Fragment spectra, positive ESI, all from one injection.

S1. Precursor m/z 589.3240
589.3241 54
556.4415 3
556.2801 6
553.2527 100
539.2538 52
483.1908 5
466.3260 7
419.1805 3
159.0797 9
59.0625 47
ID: Best ion formula, uncertain: C35H45N2O6+. This ion alone may not settle the call. Some main peaks are unassigned, so the spectrum may be mixed. Retention time: 3.0 min.

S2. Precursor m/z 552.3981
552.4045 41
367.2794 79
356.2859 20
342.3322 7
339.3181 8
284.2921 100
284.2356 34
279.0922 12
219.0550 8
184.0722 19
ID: C28H59NO7P+; most likely C28H58NO7P as [M+H]+. No structure assigned. A better scan would help confirm this. (p = 0.74). Retention time: 3.5 min.
Peak formulas, by exact mass: 184.0722 C5H15NO4P+; 284.2356 C20H30N+; 284.2921 C18H38NO+; 552.4045 C28H59NO7P+ (precursor)

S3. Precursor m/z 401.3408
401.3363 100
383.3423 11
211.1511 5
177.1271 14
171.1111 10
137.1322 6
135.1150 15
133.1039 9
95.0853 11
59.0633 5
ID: Low-mass fragments fit 137.1322 C10H17+, 95.0853 C7H11+. No formula scored well. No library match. Retention time: 3.8 min.

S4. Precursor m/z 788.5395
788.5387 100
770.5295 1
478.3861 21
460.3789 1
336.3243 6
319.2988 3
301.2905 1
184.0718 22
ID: C42H79NO10P+; most likely C42H78NO10P as [M+H]+. No structure assigned. Likely class: Glycerophospholipids. (p = 0.70). Retention time: 3.9 min.
Peak formulas, by exact mass: 184.0718 C5H15NO4P+; 319.2988 C22H39O+; 336.3243 C22H42NO+; 478.3861 C29H52NO4+; 770.5295 C42H77NO9P+ (H2O lost); 788.5387 C42H79NO10P+ (precursor)

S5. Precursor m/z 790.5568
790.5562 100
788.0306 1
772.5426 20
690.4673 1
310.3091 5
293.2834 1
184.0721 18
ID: Best ion formula, uncertain: C42H81NO10P+. Likely class: Glycerophospholipids. (p = 0.90). Retention time: 3.7 min.
Peak formulas, by exact mass: 184.0721 C5H15NO4P+; 310.3091 C20H40NO+; 690.4673 C36H69NO9P+ (C6H12O lost); 772.5426 C42H79NO9P+ (H2O lost); 790.5562 C42H81NO10P+ (precursor)

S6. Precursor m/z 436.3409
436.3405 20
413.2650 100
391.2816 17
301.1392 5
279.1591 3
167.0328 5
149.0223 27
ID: Composition C26H46NO4+; not identified further. A better scan would help confirm this. Some main peaks are unassigned, so the spectrum may be mixed. Retention time: 3.5 min.

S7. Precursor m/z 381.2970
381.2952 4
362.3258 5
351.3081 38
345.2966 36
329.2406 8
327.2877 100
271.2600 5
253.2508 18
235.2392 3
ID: A weak lead: MG 18:0, C21H42O4, [M+Na]+. (p = 0.54). Retention time: 3.2 min.
Peak formulas, by exact mass: 253.2508 C17H33O+ (C4H9NaO3 lost); 327.2877 C20H39O3+ (CH3NaO lost); 345.2966 C20H41O4+ (CHNa lost); 381.2952 C21H42NaO4+ (precursor)

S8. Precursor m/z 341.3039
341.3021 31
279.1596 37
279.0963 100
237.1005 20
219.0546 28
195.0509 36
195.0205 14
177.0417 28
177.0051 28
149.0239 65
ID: Best ion formula, uncertain: C21H41O3+. This ion alone may not settle the call. Some main peaks are unassigned, so the spectrum may be mixed. Retention time: 3.7 min.

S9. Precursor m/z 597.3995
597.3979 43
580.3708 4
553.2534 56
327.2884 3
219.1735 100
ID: [M+NH4]+ of C34H49N3O5; best candidate, uncertain: Cn1c(=O)n(Cc2cc(C(C)(C)C)c(O)c(C(C)(C)C)c2)c(=O)n(Cc2cc(C(C)(C)C)c(O)c(C(C)(C)C)c2)c1=O. (p = 0.60). Retention time: 3.2 min.
Peak formulas, by exact mass: 219.1735 C15H23O+; 580.3708 C34H50N3O5+ (NH3 lost); 597.3979 C34H53N4O5+ (precursor)
Chance of each structure for C34H49N3O5 [M+NH4]+: Cn1c(=O)n(Cc2cc(C(C)(C)C)c(O)c(C(C)(C)C)c2)c(=O)n(Cc2cc(C(C)(C)C)c(O)c(C(C)(C)C)c2)c1=O (0.60); none of these (0.40)

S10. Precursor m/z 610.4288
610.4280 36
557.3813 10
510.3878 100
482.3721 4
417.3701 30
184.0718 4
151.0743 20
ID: C34H60NO8+; most likely C34H56O8 as [M+NH4]+. No structure assigned. (p = 0.83). Retention time: 3.0 min.
Peak formulas, by exact mass: 151.0743 C9H11O2+; 417.3701 C28H49O2+ (C6H11NO6 lost); 510.3878 C30H54O6+•; 557.3813 C34H53O6+ (2 H2O + NH3 lost); 610.4280 C34H60NO8+ (precursor)
Chance of each structure for C34H56O8 [M+NH4]+: Cc1c(OC2OC(C(=O)O)C(O)C(O)C2O)cc2c(c1C)OC(C)(CCCC(C)CCCC(C)CCCC(C)C)CC2 (in silico) (0.12); none of these (0.88)

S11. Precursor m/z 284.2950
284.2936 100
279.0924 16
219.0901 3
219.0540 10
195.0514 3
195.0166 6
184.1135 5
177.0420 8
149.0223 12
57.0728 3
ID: C18H38NO+; most likely C18H37NO as [M+H]+. No structure assigned. Retention time: 3.4 min.

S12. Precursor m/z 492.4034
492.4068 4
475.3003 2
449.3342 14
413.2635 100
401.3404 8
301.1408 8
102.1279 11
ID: Best ion formula, uncertain: C30H54NO4+. A better scan would help confirm this. Some main peaks are unassigned, so the spectrum may be mixed. Retention time: 3.8 min.

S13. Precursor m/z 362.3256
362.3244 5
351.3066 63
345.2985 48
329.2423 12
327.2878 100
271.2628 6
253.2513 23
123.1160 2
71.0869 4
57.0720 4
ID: Probably MG 17:0, C20H40O4, as [M+NH4]+. (p = 0.80). Retention time: 3.2 min.
Peak formulas, by exact mass: 253.2513 C17H33O+ (C3H11NO3 lost); 271.2628 C17H35O2+ (C3H9NO2 lost); 327.2878 C20H39O3+ (H2O + NH3 lost); 345.2985 C20H41O4+ (NH3 lost); 362.3244 C20H44NO4+ (precursor)

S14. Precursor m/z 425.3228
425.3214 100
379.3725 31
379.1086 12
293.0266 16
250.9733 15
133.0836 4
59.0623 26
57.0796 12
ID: Best ion formula, uncertain: C23H46NaO5+. This ion alone may not settle the call. Retention time: 3.5 min.

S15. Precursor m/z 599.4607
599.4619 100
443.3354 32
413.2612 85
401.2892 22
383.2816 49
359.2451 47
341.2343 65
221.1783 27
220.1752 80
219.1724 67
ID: Best ion formula, uncertain: C36H64NaO5+. This ion alone may not settle the call. Some main peaks are unassigned, so the spectrum may be mixed. Retention time: 3.2 min.

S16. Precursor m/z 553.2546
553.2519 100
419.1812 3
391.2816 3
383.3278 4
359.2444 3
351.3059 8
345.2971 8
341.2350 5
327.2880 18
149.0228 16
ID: Best ion formula, uncertain: C33H38NaO6+. This ion alone may not settle the call. Retention time: 3.2 min.

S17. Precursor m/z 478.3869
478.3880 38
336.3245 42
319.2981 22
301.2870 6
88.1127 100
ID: Best ion formula, uncertain: C29H52NO4+. (p = 0.84). Retention time: 3.9 min.
Peak formulas, by exact mass: 88.1127 C5H14N+; 301.2870 C22H37+ (C7H15NO4 lost); 319.2981 C22H39O+ (C7H13NO3 lost); 336.3245 C22H42NO+ (C7H10O3 lost); 478.3880 C29H52NO4+ (precursor)

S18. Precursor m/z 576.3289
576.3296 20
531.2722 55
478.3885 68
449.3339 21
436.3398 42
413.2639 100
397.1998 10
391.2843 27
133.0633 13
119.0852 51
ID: Mass differences fit C2H7N to 531.2722. Low-mass fragments fit 119.0852 C9H11+. Tentative formulas, best first: C29H55NO4PS2+ (score 0.09, explains 93%). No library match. Retention time: 3.6 min.

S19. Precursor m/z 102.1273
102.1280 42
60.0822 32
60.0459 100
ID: Best ion formula, uncertain: C6H16N+. Some main peaks are unassigned, so the spectrum may be mixed. Retention time: 3.5 min.

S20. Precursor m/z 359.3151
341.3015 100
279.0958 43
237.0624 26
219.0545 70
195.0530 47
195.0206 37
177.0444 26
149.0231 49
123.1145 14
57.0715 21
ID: A weak lead: MG 18:0, C21H42O4, [M+H]+. Some main peaks are unassigned, so the spectrum may be mixed. Retention time: 3.8 min.

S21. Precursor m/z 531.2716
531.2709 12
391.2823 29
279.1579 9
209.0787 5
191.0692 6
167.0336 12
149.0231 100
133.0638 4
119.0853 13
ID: [M+H]+ of C33H38O6; best candidate, uncertain: Glycerol phenylbutyrate, O=C(CCCc1ccccc1)OCC(COC(=O)CCCc1ccccc1)OC(=O)CCCc1ccccc1. (p = 0.52). Retention time: 3.6 min.
Peak formulas, by exact mass: 119.0853 C9H11+; 133.0638 C9H9O+; 149.0231 C8H5O3+; 167.0336 C8H7O4+; 191.0692 C11H11O3+; 209.0787 C11H13O4+; 279.1579 C16H23O4+; 531.2709 C33H39O6+ (precursor)

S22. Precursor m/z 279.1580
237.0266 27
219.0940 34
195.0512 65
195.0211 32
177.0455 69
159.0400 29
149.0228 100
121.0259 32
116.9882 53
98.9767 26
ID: C16H23O4+; most likely C16H22O4 as [M+H]+. No structure assigned. Some main peaks are unassigned, so the spectrum may be mixed. Retention time: 3.7 min.

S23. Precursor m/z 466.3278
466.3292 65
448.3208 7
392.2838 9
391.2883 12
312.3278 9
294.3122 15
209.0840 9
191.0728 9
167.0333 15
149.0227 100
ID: Best ion formula, uncertain: C23H49NO6P+. A better scan would help confirm this. (p = 0.83). Retention time: 2.9 min.
Peak formulas, by exact mass: 149.0227 C8H5O3+; 466.3292 C23H49NO6P+ (precursor)

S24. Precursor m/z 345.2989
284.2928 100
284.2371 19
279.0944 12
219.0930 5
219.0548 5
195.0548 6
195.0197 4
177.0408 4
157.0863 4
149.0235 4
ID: Best ion formula, uncertain: C20H41O4+. A better scan would help confirm this. Retention time: 3.5 min.

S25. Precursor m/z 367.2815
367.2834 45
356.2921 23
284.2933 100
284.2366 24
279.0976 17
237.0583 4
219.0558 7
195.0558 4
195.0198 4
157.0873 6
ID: Composition C20H40NaO4+; not identified further. This ion alone may not settle the call. Retention time: 3.5 min.

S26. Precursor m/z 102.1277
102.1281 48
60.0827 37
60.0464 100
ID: Best ion formula, uncertain: C6H16N+. Some main peaks are unassigned, so the spectrum may be mixed. Retention time: 3.1 min.

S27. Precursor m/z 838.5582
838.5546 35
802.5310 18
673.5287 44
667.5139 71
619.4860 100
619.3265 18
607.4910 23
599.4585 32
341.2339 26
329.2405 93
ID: A weak lead: PC 38:6;O2, C46H80NO10P, [M+H]+. A better scan would help confirm this. (p = 0.57). Retention time: 3.2 min.
Peak formulas, by exact mass: 607.4910 C37H67O6+; 619.4860 C38H68O4P+; 673.5287 C42H74O4P+ (C4H7NO6 lost); 802.5310 C46H77NO8P+ (2 H2O lost); 838.5546 C46H81NO10P+ (precursor)

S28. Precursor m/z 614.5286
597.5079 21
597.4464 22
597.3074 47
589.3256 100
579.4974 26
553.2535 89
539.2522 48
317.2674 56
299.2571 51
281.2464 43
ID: Best ion formula, uncertain: C36H72NO6+. A better scan would help confirm this. Some main peaks are unassigned, so the spectrum may be mixed. Retention time: 3.0 min.

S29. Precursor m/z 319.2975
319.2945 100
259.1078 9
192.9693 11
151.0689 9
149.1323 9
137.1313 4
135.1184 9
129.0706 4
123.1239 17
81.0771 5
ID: Low-mass fragments fit 149.1323 C11H17+. No formula scored well. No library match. Retention time: 3.9 min.

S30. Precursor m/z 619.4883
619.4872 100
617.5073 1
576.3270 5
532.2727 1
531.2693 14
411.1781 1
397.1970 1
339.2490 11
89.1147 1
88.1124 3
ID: Best ion formula, uncertain: C36H68NaO6+. This ion alone may not settle the call. Retention time: 2.9 min.

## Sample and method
Species: Homo sapiens
Material: plasma
Project: Metabolomics Workbench ST000668 - GNPS - Diet manipulation on the lipidome
